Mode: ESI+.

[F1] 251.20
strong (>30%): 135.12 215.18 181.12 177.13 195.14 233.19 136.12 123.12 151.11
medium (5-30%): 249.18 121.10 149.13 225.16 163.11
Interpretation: Tentative composition C16H27O2+. This scan alone may not settle the call. Retention 6.6 min.

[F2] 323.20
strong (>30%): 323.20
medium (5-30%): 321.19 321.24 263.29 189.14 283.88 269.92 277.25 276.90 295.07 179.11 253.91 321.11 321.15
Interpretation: Tentative composition C20H28NaO2+. This ion alone may not settle the call. Retention 7.2 min.

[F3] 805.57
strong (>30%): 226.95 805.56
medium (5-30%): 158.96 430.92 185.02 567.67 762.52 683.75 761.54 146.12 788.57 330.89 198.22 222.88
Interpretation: Tentative composition C45H83NaO8P+. This ion alone may not settle the call. Retention 12.3 min.

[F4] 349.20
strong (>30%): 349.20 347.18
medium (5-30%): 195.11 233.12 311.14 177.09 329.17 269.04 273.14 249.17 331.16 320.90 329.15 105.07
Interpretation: Composition C20H29O5+; not identified further. This scan alone may not settle the call. Retention 3.0 min.

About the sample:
Sample origin: Cyanobacteria
Instrument: maXis
Preparation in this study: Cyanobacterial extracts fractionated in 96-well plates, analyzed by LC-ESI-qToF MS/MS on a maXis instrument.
Sample metadata: method: LC-ESI-qToF MS/MS, maXis
Dataset: Cyanobacteria
